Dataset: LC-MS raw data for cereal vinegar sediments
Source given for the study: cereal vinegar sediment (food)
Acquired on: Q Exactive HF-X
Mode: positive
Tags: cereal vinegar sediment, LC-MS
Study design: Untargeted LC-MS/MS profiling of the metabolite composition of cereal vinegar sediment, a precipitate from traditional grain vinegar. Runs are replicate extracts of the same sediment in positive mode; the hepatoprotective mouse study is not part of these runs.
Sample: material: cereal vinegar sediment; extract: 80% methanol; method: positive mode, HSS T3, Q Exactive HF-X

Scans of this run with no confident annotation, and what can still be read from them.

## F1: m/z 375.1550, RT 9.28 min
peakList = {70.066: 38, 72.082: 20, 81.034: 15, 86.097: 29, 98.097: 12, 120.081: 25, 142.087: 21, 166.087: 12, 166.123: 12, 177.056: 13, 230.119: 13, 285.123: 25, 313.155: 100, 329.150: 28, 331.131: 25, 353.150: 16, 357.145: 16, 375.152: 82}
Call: Losses from the precursor: CH2O2 to 329.150. Fragments with one fitting formula: 166.123 C10H16NO+, 166.087 C9H12NO2+, 142.087 C7H12NO2+, 120.081 C8H10N+, 98.097 C6H12N+, 86.097 C5H12N+, 81.034 C5H5O+, 72.082 C4H10N+.

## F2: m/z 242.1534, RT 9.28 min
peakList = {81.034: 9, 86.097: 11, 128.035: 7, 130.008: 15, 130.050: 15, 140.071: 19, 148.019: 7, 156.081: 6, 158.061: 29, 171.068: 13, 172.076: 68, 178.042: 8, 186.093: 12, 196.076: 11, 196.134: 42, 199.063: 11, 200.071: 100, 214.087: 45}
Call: Losses from the precursor: C4H8 to 186.093. Fragments with one fitting formula: 171.068 C9H7N4+, 156.081 C11H10N+, 86.097 C5H12N+, 81.034 C5H5O+.

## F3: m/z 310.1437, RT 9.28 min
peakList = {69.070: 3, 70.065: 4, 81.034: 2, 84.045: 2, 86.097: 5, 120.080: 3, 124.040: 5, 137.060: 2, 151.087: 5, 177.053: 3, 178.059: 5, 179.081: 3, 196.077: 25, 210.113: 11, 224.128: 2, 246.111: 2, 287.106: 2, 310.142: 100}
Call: Formula candidates: C19H20NO3+, score 0.67. Under C19H20NO3+: assigned ions: 210.113 C11H16NO3+, 196.077 C13H10NO+, 137.060 C8H9O2+, 124.040 C6H6NO2+, 86.097 C5H12N+, 84.045 C4H6NO+, 81.034 C5H5O+, 70.065 C4H8N+, 69.070 C5H9+.

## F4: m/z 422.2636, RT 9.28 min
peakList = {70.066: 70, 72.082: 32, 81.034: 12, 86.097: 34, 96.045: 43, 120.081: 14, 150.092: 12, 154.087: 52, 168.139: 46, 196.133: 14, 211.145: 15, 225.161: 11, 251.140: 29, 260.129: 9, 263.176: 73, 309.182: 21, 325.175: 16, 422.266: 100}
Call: Tentative composition C22H36N3O5+. Estimated probability 0.64.
Annotated peaks: 422.266 = precursor; 309.182 = C16H25N2O4+; 263.176 = C15H23N2O2+; 260.129 = C15H18NO3+; 251.140 = C13H19N2O3+; 225.161 = C12H21N2O2+; 211.145 = C11H19N2O2+; 196.133 = C11H18NO2+; 168.139 = C10H18NO+; 154.087 = C8H12NO2+; 150.092 = C9H12NO+; 120.081 = C8H10N+; 96.045 = C5H6NO+; 86.097 = C5H12N+; 81.034 = C5H5O+; 72.082 = C4H10N+; 70.066 = C4H8N+

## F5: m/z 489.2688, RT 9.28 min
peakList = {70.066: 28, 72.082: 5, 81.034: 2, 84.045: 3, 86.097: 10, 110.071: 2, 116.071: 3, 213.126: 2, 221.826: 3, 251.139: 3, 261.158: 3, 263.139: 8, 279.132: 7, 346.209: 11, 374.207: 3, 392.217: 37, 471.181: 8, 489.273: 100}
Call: Fragments with one fitting formula: 116.071 C5H10NO2+, 86.097 C5H12N+, 84.045 C4H6NO+, 81.034 C5H5O+.

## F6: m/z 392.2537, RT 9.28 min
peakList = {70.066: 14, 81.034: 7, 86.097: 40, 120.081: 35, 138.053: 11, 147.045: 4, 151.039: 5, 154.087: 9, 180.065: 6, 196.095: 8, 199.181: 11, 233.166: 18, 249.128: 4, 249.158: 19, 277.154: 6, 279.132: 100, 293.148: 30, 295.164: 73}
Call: Tentative composition C21H34N3O4+. The call may need more than this one scan.

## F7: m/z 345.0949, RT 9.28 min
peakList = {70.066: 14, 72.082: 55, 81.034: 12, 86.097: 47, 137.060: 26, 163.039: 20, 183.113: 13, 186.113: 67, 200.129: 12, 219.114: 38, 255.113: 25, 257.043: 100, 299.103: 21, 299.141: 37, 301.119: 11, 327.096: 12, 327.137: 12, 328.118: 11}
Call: Fragments with one fitting formula: 137.060 C8H9O2+, 86.097 C5H12N+, 81.034 C5H5O+, 72.082 C4H10N+, 70.066 C4H8N+.

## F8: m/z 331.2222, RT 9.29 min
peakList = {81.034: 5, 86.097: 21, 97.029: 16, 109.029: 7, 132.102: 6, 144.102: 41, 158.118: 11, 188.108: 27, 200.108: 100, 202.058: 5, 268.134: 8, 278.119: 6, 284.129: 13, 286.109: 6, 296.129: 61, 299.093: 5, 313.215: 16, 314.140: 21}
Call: Tentative composition C16H31N2O5+. This scan alone may not settle the call. Estimated probability 0.78.
Annotated peaks: 200.108 = C13H14NO+; 158.118 = C8H16NO2+; 144.102 = C7H14NO2+; 132.102 = C6H14NO2+; 109.029 = C6H5O2+; 97.029 = C5H5O2+; 86.097 = C5H12N+; 81.034 = C5H5O+

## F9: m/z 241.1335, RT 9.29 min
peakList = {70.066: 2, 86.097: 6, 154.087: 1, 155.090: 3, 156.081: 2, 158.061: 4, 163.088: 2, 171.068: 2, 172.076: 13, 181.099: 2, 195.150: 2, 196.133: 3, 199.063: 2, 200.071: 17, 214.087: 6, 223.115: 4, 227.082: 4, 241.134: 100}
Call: Losses from the precursor: C6H6 to 163.088. Fragments with one fitting formula: 156.081 C11H10N+, 86.097 C5H12N+.

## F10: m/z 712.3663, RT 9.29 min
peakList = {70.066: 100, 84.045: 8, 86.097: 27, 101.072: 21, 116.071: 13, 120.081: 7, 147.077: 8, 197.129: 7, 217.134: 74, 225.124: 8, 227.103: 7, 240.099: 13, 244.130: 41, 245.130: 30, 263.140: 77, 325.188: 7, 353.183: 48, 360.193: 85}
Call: Fragments with one fitting formula: 147.077 C5H11N2O3+, 120.081 C8H10N+, 116.071 C5H10NO2+, 101.072 C4H9N2O+, 86.097 C5H12N+, 84.045 C4H6NO+, 70.066 C4H8N+.

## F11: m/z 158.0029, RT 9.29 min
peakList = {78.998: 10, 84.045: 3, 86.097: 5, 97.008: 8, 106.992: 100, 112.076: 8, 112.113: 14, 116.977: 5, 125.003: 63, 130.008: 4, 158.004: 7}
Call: Not annotated.

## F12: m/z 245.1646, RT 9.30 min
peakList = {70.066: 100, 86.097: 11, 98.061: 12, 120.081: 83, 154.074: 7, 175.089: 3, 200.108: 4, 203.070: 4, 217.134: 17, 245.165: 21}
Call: Likely formula C15H20N2O ([M+H]+, ion C15H21N2O+). Estimated probability 0.77.
Annotated peaks: 245.165 = precursor; 217.134 = C13H17N2O+; 120.081 = C8H10N+; 98.061 = C5H8NO+; 86.097 = C5H12N+; 70.066 = C4H8N+

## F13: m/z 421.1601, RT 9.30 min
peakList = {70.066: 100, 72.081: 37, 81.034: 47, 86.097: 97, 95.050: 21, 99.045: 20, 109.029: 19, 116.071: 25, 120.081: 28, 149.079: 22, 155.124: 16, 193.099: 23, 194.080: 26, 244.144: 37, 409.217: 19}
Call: Fragments with one fitting formula: 120.081 C8H10N+, 116.071 C5H10NO2+, 109.029 C6H5O2+, 99.045 C5H7O2+, 95.050 C6H7O+, 86.097 C5H12N+, 81.034 C5H5O+, 72.081 C4H10N+.

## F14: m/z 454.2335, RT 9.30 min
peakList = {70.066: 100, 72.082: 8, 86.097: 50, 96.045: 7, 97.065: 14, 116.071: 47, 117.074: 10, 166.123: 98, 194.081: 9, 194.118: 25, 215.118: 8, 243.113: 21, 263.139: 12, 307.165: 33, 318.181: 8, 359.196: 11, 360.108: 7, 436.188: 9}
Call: Fragments with one fitting formula: 166.123 C10H16NO+, 116.071 C5H10NO2+, 97.065 C6H9O+, 96.045 C5H6NO+, 86.097 C5H12N+, 72.082 C4H10N+, 70.066 C4H8N+.

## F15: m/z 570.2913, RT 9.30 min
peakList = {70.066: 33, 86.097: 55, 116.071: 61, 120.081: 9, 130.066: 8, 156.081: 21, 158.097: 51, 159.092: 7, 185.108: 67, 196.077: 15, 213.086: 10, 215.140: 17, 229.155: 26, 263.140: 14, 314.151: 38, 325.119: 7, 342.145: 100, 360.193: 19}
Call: Fragments with one fitting formula: 159.092 C10H11N2+, 158.097 C11H12N+, 156.081 C11H10N+, 130.066 C9H8N+, 120.081 C8H10N+, 116.071 C5H10NO2+, 86.097 C5H12N+, 70.066 C4H8N+.

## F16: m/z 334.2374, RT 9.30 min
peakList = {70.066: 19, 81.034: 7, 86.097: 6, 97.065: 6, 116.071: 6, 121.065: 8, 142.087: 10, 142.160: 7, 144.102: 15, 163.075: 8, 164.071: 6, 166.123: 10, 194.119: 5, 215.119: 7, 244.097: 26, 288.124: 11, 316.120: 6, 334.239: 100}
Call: Tentative composition C20H32NO3+. Estimated probability 0.72.
Annotated peaks: 334.239 = precursor; 194.119 = C11H16NO2+; 166.123 = C10H16NO+; 164.071 = C9H10NO2+; 163.075 = C10H11O2+; 144.102 = C7H14NO2+; 142.160 = C9H20N+; 142.087 = C7H12NO2+; 121.065 = C8H9O+; 116.071 = C5H10NO2+; 97.065 = C6H9O+; 86.097 = C5H12N+; 81.034 = C5H5O+; 70.066 = C4H8N+

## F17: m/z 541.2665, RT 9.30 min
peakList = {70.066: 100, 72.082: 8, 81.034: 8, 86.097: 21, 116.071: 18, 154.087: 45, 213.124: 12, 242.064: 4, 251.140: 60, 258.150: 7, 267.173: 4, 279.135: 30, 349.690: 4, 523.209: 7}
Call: Tentative composition C28H37N4O7+. This ion alone may not settle the call. Estimated probability 0.51.
Annotated peaks: 279.135 = C14H19N2O4+; 258.150 = C16H20NO2+; 251.140 = C13H19N2O3+; 213.124 = C10H17N2O3+; 154.087 = C8H12NO2+; 116.071 = C5H10NO2+; 86.097 = C5H12N+; 81.034 = C5H5O+; 72.082 = C4H10N+; 70.066 = C4H8N+

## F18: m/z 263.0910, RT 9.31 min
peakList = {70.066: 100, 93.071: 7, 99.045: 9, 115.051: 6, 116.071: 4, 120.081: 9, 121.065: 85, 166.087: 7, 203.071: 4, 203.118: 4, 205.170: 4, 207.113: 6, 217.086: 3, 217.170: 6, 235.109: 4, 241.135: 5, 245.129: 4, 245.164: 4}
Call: Fragments with one fitting formula: 121.065 C8H9O+, 120.081 C8H10N+, 115.051 C4H7N2O2+, 99.045 C5H7O2+, 93.071 C7H9+, 70.066 C4H8N+.

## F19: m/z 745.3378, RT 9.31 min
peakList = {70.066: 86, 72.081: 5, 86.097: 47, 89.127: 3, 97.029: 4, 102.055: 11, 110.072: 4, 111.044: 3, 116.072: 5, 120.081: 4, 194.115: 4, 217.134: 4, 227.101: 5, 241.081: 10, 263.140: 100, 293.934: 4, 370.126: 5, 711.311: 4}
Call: Fragments with one fitting formula: 102.055 C4H8NO2+, 86.097 C5H12N+.

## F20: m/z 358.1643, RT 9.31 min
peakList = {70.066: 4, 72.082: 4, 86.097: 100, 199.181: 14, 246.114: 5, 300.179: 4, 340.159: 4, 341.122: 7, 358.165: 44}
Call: Tentative composition C20H24NO5+. The call may need more than this one scan. Estimated probability 0.57.
Annotated peaks: 358.165 = precursor; 246.114 = C14H16NO3+; 86.097 = C5H12N+; 72.082 = C4H10N+; 70.066 = C4H8N+

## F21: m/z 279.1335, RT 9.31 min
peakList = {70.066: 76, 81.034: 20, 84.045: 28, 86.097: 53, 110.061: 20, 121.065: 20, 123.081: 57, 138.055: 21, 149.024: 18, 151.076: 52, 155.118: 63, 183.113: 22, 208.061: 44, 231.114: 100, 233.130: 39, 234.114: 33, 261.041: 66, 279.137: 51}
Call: Losses from the precursor: CH3NO to 234.114, CH2O2 to 233.130. Fragments with one fitting formula: 155.118 C8H15N2O+, 151.076 C9H11O2+, 138.055 C7H8NO2+, 123.081 C8H11O+, 121.065 C8H9O+, 110.061 C6H8NO+, 86.097 C5H12N+, 84.045 C4H6NO+, 81.034 C5H5O+.

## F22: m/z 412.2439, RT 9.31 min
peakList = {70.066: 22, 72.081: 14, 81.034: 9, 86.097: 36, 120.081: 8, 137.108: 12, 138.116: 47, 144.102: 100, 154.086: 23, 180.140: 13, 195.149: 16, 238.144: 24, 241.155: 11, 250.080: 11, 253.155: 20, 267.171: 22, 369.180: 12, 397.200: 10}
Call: [M+H]+ of C20H33N3O6; a weak lead is CCCNC(=O)C1OC1C(=O)NC(C(=O)N1CCCC1C(=O)OCC)C(C)CC or something close to it. Estimated probability 0.51.
Chance of each structure for C20H33N3O6 [M+H]+: CCCNC(=O)C1OC1C(=O)NC(C(=O)N1CCCC1C(=O)OCC)C(C)CC (11%); none of these (89%)
Annotated peaks: 267.171 = C14H23N2O3+; 253.155 = C13H21N2O3+; 241.155 = C12H21N2O3+; 238.144 = C13H20NO3+; 195.149 = C11H19N2O+; 180.140 = C11H18NO+; 154.086 = C8H12NO2+; 144.102 = C7H14NO2+; 137.108 = C8H13N2+; 120.081 = C8H10N+; 86.097 = C5H12N+; 81.034 = C5H5O+; 72.081 = C4H10N+; 70.066 = C4H8N+

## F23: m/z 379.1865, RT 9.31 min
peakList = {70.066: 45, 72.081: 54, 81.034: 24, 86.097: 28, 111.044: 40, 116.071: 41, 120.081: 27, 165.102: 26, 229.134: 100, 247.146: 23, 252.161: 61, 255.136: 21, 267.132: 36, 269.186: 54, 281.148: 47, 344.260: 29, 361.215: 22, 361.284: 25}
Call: Tentative composition C19H27N2O6+. This ion alone may not settle the call. Estimated probability 0.56.
Annotated peaks: 255.136 = C12H19N2O4+; 252.161 = C14H22NO3+; 247.146 = C14H19N2O2+; 229.134 = C14H17N2O+; 165.102 = C9H13N2O+; 120.081 = C8H10N+; 116.071 = C5H10NO2+; 111.044 = C6H7O2+; 86.097 = C5H12N+; 81.034 = C5H5O+; 72.081 = C4H10N+; 70.066 = C4H8N+

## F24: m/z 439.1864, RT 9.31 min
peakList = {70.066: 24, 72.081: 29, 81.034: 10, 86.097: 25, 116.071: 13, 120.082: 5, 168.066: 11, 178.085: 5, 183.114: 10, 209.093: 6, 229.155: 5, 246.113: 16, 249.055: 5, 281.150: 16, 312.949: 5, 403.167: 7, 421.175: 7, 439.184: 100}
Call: Losses from the precursor: 2 H2O to 403.167. Fragments with one fitting formula: 168.066 C8H10NO3+, 120.082 C8H10N+, 116.071 C5H10NO2+, 86.097 C5H12N+, 81.034 C5H5O+, 72.081 C4H10N+.

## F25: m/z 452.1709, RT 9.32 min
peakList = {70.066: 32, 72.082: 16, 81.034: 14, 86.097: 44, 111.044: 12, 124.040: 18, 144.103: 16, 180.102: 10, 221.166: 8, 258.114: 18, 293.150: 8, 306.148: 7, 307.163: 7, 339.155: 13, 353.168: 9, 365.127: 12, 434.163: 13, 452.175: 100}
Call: Losses from the precursor: H2O to 434.163. Fragments with one fitting formula: 144.103 C7H14NO2+, 124.040 C6H6NO2+, 111.044 C6H7O2+, 86.097 C5H12N+, 81.034 C5H5O+, 72.082 C4H10N+, 70.066 C4H8N+.
